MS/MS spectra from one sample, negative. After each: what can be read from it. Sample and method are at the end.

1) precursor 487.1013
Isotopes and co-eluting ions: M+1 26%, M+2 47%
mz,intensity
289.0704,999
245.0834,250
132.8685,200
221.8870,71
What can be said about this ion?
Tentatively Catechin 7-O-glucopyranoside, OCC1OC(Oc2cc(O)c3c(c2)OC(c2ccc(O)c(O)c2)C(O)C3)C(O)C(O)C1O or a related isomer (C21H24O11, [M+Cl]-). This ion alone may not settle the call. Eluted at 1.5 min. Energy setting: 30.

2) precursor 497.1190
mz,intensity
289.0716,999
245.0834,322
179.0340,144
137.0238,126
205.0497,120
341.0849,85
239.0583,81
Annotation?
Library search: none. Candidate ion formulas, none certain: C17H26N2O13P- 0.18. Eluted at 1.6 min. Energy setting: 30.

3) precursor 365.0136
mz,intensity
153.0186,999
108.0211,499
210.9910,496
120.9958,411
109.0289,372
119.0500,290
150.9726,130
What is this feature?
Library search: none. Candidate ion formulas, none certain: C13H15Cl2N2O4S- 0.23. Eluted at 1.5 min. Energy setting: 30.

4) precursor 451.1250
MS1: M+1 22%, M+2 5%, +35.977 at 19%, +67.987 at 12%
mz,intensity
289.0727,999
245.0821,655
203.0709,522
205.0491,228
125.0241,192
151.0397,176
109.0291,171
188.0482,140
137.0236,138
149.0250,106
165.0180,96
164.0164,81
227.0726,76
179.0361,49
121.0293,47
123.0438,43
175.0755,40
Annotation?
Tentatively Catechin 7-O-glucopyranoside, OCC1OC(Oc2cc(O)c3c(c2)OC(c2ccc(O)c(O)c2)C(O)C3)C(O)C(O)C1O or a related isomer (C21H24O11, [M-H]-). Eluted at 1.7 min. Energy setting: 30.
Peak formulas, by exact mass: 109.0291: C6H5O2-; 121.0293: C7H5O2-; 125.0241: C6H5O3-; 137.0236: C7H5O3-; 149.0250: C8H5O3-; 151.0397: C8H7O3-; 188.0482: C11H8O3-•; 203.0709: C12H11O3-; 245.0821: C14H13O4-; 289.0727: C15H13O6-
Candidates for C21H24O11 [M-H]-, with the chance of each: Catechin 7-O-glucopyranoside, OCC1OC(Oc2cc(O)c3c(c2)OC(c2ccc(O)c(O)c2)C(O)C3)C(O)C(O)C1O 0.42; Catechin-5-O-glucoside, OCC1OC(Oc2cc(O)cc3c2CC(O)C(c2ccc(O)c(O)c2)O3)C(O)C(O)C1O 0.13; Catechin 4'-O-glucopyranoside, OCC1OC(Oc2ccc(C3Oc4cc(O)cc(O)c4CC3O)cc2O)C(O)C(O)C1O 0.05; Catechin 3'-glucoside, OCC1OC(Oc2cc(C3Oc4cc(O)cc(O)c4CC3O)ccc2O)C(O)C(O)C1O 0.04; OCC1OC(CO)(OC2Cc3c(O)cc(O)cc3OC2c2ccc(O)c(O)c2)C(O)C1O 0.03; other 0.33

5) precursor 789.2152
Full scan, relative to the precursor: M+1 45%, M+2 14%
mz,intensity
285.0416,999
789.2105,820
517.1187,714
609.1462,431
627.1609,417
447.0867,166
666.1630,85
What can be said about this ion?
C33H41O22-; most likely C33H42O22 as [M-H]-. No structure assigned. A better scan would help confirm this. Eluted at 1.5 min. Energy setting: 30.
Peak formulas, by exact mass: 285.0416: C15H9O6-; 517.1187: C21H25O15-; 609.1462: C27H29O16-; 789.2105: precursor

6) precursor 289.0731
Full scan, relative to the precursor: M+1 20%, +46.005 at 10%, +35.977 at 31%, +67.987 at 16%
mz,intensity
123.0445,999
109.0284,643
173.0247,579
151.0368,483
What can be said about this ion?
Tentatively epicatechin, Oc1cc(O)c2c(c1)OC(c1ccc(O)c(O)c1)C(O)C2 or a related isomer (C15H14O6, [M-H]-). Eluted at 2.2 min. Energy setting: 30.
Peak formulas, by exact mass: 109.0284: C6H5O2-; 123.0445: C7H7O2-
Candidates for C15H14O6 [M-H]-, with the chance of each: epicatechin, Oc1cc(O)c2c(c1)OC(c1ccc(O)c(O)c1)C(O)C2 0.28; Fisetinidol-4beta-ol, Oc1ccc2c(c1)OC(c1ccc(O)c(O)c1)C(O)C2O 0.19; Mesquitol, Oc1ccc(C2Oc3c(ccc(O)c3O)CC2O)cc1O 0.09; Oc1cc(O)c(CC2OC2c2ccc(O)c(O)c2)c(O)c1 0.03; 2-(3,4-dihydroxyphenyl)-3,4-dihydro-2H-chromene-3,6,7-triol, Oc1ccc(C2Oc3cc(O)c(O)cc3CC2O)cc1O 0.03; other 0.38

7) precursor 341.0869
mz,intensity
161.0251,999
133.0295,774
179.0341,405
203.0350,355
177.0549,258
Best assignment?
[M-H]- of C15H18O9; probably Caffeic acid hexoside, O=C(C=Cc1ccc(O)c(O)c1)OC1OC(CO)C(O)C(O)C1O or a near isomer. Eluted at 1.5 min. Energy setting: 30.
Peak formulas, by exact mass: 133.0295: C8H5O2-; 161.0251: C9H5O3-; 177.0549: C10H9O3-; 179.0341: C9H7O4-; 203.0350: C11H7O4-
Candidates for C15H18O9 [M-H]-, with the chance of each: Caffeic acid hexoside, O=C(C=Cc1ccc(O)c(O)c1)OC1OC(CO)C(O)C(O)C1O 0.22; O=C(C=Cc1ccc(O)c(O)c1)OC1C(O)OC(CO)C(O)C1O 0.10; other 0.68

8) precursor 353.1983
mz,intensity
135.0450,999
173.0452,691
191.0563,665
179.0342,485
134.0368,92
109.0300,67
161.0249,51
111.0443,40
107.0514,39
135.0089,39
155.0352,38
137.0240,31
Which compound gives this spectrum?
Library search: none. Candidate ion formulas, none certain: C19H29O6- 0.88. The first would be C19H30O6 as [M-H]-. If C19H29O6-: fragment formulas: 191.0563 C7H11O6-, 179.0342 C9H7O4-, 173.0452 C7H9O5-, 161.0249 C9H5O3-, 135.0450 C8H7O2-, 109.0300 C6H5O2-. The spectrum may be mixed. Eluted at 2.1 min. Energy setting: 30.

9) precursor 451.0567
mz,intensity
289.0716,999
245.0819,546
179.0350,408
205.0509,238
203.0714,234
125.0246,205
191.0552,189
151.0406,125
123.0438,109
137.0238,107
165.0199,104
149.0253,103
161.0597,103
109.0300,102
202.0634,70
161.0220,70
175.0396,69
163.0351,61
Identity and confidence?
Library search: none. Candidate ion formulas, none certain: C17H15N4O9S- 0.09. Low-mass fragments fit 125.0246 C6H5O3-, 109.0300 C6H5O2-. The spectrum may be mixed. Eluted at 1.4 min. Energy setting: 30.

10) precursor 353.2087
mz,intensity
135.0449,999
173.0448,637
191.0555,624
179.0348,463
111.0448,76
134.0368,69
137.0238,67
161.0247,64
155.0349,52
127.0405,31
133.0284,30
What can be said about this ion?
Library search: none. Candidate ion formulas, none certain: C16H34O6P- 0.32. The spectrum may be mixed. Eluted at 2.2 min. Energy setting: 30.

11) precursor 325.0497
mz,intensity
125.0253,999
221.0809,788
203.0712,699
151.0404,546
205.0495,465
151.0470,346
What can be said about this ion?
The ion is C15H14ClO6-. Eluted at 2.1 min. Energy setting: 30.
Peak formulas, by exact mass: 151.0404: C8H7O3-; 203.0712: C12H11O3-; 205.0495: C11H9O4-; 221.0809: C12H13O4-

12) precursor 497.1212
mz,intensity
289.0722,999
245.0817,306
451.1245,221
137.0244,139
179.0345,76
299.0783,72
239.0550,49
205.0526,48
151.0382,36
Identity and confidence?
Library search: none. Candidate ion formulas, none certain: C24H21N2O10- 0.29. Eluted at 1.9 min. Energy setting: 30.

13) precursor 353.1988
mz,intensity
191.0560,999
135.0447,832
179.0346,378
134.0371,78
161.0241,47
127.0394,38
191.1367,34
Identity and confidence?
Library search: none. Candidate ion formulas, none certain: C19H29O6- 0.60. The first would be C19H30O6 as [M-H]-. If C19H29O6-: peaks explained: 191.0560 C7H11O6-, 179.0346 C9H7O4-, 161.0241 C9H5O3-, 135.0447 C8H7O2-. The spectrum may be mixed. Eluted at 1.6 min. Energy setting: 30.

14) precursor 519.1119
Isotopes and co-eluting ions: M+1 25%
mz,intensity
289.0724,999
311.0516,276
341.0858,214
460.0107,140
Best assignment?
C22H24NaO13-; most likely C21H24O11 as [M-H+HCOONa]-. No structure assigned. This ion alone may not settle the call. Eluted at 1.8 min. Energy setting: 30.
Peak formulas, by exact mass: 289.0724: C15H13O6-; 311.0516: C15H12NaO6-

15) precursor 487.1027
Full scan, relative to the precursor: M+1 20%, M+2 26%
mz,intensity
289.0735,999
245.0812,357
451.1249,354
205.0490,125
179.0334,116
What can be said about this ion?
The ion is C21H24ClO11-. This ion alone may not settle the call. Eluted at 2.0 min. Energy setting: 30.

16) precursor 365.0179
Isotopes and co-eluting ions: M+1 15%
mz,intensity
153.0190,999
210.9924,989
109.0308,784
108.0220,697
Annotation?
The ion is C12H13O11S-. A better scan would help confirm this. Eluted at 1.4 min. Energy setting: 30.
Peak formulas, by exact mass: 108.0220: C6H4O2-•; 153.0190: C7H5O4-; 210.9924: C5H7O7S-

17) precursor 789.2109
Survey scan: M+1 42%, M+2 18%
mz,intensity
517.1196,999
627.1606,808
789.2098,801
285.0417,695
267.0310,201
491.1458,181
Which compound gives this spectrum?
C33H41O22-; most likely C33H42O22 as [M-H]-. No structure assigned. Eluted at 1.5 min. Energy setting: 30.

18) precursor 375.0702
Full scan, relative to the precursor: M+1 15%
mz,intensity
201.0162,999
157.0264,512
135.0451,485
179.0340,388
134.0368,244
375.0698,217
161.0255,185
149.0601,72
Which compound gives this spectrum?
[M+Na-2H]- of C16H18O9; probably Chlorogenic Acid, O=C(C=Cc1ccc(O)c(O)c1)OC1CC(O)(C(=O)O)CC(O)C1O or a near isomer. Likely class: Cinnamic acids and derivatives. This ion alone may not settle the call. Eluted at 1.6 min. Energy setting: 30.
Peak formulas, by exact mass: 134.0368: C8H6O2-•; 135.0451: C8H7O2-; 149.0601: C9H9O2-; 157.0264: C8H6NaO2-; 179.0340: C9H7O4-; 201.0162: C9H6NaO4-; 375.0698: precursor

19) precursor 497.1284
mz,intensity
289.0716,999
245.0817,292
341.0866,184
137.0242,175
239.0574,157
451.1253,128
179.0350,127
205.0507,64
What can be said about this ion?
Best ion formula, uncertain: C22H25O13-. This ion alone may not settle the call. The spectrum may be mixed. Eluted at 1.8 min. Energy setting: 30.
Peak formulas, by exact mass: 137.0242: C7H5O3-; 179.0350: C9H7O4-; 205.0507: C11H9O4-; 245.0817: C14H13O4-; 289.0716: C15H13O6-; 341.0866: C15H17O9-; 451.1253: C21H23O11- (loss of CH2O2)

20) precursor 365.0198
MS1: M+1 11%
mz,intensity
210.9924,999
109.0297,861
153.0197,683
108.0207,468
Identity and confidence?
The ion is C12H13O11S-. A better scan would help confirm this. Eluted at 1.3 min. Energy setting: 30.
Peak formulas, by exact mass: 108.0207: C6H4O2-•; 109.0297: C6H5O2-; 153.0197: C7H5O4-; 210.9924: C5H7O7S-

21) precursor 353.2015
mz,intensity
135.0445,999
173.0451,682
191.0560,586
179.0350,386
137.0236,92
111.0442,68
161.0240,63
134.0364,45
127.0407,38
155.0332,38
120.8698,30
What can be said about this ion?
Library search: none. Candidate ion formulas, none certain: C16H33O6S- 0.76. The first would be C16H34O6S as [M-H]-. If C16H33O6S-: assigned ions: 191.0560 C7H11O6-, 173.0451 C7H9O5-, 137.0236 C7H5O3-, 135.0445 C8H7O2-, 111.0442 C6H7O2-. The spectrum may be mixed. Eluted at 2.1 min. Energy setting: 30.

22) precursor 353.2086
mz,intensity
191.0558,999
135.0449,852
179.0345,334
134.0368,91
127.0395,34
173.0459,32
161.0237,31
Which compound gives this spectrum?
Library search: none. Candidate ion formulas, none certain: C16H34O6P- 0.27. The spectrum may be mixed. Eluted at 1.6 min. Energy setting: 30.

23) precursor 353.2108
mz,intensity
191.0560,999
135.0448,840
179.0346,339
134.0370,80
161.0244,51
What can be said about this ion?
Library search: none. Candidate ion formulas, none certain: C16H34O6P- 0.89. The first would be C16H35O6P as [M-H]-. The spectrum may be mixed. Eluted at 1.6 min. Energy setting: 30.

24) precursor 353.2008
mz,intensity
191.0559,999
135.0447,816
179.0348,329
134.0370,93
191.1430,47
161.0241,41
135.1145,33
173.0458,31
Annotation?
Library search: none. Candidate ion formulas, none certain: C16H33O6S- 0.47. The spectrum may be mixed. Eluted at 1.6 min. Energy setting: 30.

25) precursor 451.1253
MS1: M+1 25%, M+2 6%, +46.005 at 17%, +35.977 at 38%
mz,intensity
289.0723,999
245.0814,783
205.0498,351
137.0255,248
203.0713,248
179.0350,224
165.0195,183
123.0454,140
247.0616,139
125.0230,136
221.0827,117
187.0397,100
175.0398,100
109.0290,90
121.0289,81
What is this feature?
Tentatively Catechin 7-O-glucopyranoside, OCC1OC(Oc2cc(O)c3c(c2)OC(c2ccc(O)c(O)c2)C(O)C3)C(O)C(O)C1O or a related isomer (C21H24O11, [M-H]-). Eluted at 1.9 min. Energy setting: 30.
Peak formulas, by exact mass: 109.0290: C6H5O2-; 121.0289: C7H5O2-; 123.0454: C7H7O2-; 165.0195: C8H5O4-; 175.0398: C10H7O3-; 179.0350: C9H7O4-; 187.0397: C11H7O3-; 203.0713: C12H11O3-; 205.0498: C11H9O4-; 221.0827: C12H13O4-; 245.0814: C14H13O4-; 247.0616: C13H11O5-; 289.0723: C15H13O6-
Candidates for C21H24O11 [M-H]-, with the chance of each: Catechin 7-O-glucopyranoside, OCC1OC(Oc2cc(O)c3c(c2)OC(c2ccc(O)c(O)c2)C(O)C3)C(O)C(O)C1O 0.42; Catechin-5-O-glucoside, OCC1OC(Oc2cc(O)cc3c2CC(O)C(c2ccc(O)c(O)c2)O3)C(O)C(O)C1O 0.13; Catechin 4'-O-glucopyranoside, OCC1OC(Oc2ccc(C3Oc4cc(O)cc(O)c4CC3O)cc2O)C(O)C(O)C1O 0.05; Catechin 3'-glucoside, OCC1OC(Oc2cc(C3Oc4cc(O)cc(O)c4CC3O)ccc2O)C(O)C(O)C1O 0.04; OCC1OC(CO)(OC2Cc3c(O)cc(O)cc3OC2c2ccc(O)c(O)c2)C(O)C1O 0.03; other 0.33

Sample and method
Sample origin: Ipomoea batatas
Instrument: Shimadzu LCMS-9030
This injection: strain: Bellevue; material: leaves; extract: 80% methanol; method: reversed-phase C18, negative mode, Shimadzu LCMS-9030 qTOF; sample source: leaves Biological Replication
Study: Metabolomic profiles of sweet potato (Ipomoea batatas) cultivars: Insights into biochemical differences
Repository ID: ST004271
